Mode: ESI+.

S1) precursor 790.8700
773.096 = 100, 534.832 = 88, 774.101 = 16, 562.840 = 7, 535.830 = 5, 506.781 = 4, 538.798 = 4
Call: Best ion formula, uncertain: C54H112NO+. A better scan would help confirm this. Elutes at 4356 s.

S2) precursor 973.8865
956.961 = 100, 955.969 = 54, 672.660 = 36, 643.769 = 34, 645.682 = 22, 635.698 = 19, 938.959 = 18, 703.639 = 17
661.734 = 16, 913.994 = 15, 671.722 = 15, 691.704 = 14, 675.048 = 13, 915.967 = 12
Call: Best ion formula, uncertain: C61H117N2O6+. Another ion of the same compound would help confirm this. Elutes at 4355 s.

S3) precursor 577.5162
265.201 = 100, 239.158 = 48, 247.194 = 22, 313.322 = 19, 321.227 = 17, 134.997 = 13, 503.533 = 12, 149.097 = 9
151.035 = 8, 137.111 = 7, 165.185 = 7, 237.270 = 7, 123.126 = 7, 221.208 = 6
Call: Best ion formula, uncertain: C37H69O4+. A better scan would help confirm this. Some main peaks are unassigned, so the spectrum may be mixed. Elutes at 4352 s.

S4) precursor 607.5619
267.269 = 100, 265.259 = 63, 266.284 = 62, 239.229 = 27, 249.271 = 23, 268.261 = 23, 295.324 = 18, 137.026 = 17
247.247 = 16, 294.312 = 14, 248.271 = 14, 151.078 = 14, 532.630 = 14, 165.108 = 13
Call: Composition C39H75O4+; not identified further. A better scan would help confirm this. Elutes at 4357 s.

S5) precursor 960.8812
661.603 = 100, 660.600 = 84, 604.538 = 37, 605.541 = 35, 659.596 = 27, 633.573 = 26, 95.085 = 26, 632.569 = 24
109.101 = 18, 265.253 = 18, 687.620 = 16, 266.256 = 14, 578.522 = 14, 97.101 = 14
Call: Composition C61H116NO6+; not identified further. The selected precursor is its M+2 isotope peak. Elutes at 4354 s.

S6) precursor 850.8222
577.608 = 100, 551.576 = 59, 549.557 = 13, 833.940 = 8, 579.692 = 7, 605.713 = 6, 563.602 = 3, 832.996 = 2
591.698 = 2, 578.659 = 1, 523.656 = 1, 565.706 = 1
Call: Best ion formula, uncertain: C54H108NO5+. A better scan would help confirm this. Elutes at 4358 s.

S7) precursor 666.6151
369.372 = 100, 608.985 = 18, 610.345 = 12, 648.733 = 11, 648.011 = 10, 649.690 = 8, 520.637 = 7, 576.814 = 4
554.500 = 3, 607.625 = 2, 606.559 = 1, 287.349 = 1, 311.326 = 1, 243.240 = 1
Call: Probably CE 18:2, C45H76O2, as [M+NH4]+. A better scan would help confirm this. Elutes at 4359 s.
Peaks: m/z 369.372 C24H49O2+

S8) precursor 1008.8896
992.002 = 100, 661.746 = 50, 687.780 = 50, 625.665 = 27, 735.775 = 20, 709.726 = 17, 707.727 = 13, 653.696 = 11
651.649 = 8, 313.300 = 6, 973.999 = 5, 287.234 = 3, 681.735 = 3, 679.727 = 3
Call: Best ion formula, uncertain: C65H118NO6+. Elutes at 4353 s.

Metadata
Source: Homo sapiens
MS platform: LTQ Orbitrap Velos
Study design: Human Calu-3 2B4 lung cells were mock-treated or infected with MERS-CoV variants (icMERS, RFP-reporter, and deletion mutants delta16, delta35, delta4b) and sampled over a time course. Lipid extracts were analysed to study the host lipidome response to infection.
This injection: treatment: MERS-CoV delta4b mutant infection; method: lipidomics, positive mode; material: Calu-3 2B4 cells; time: 0 hours
Project: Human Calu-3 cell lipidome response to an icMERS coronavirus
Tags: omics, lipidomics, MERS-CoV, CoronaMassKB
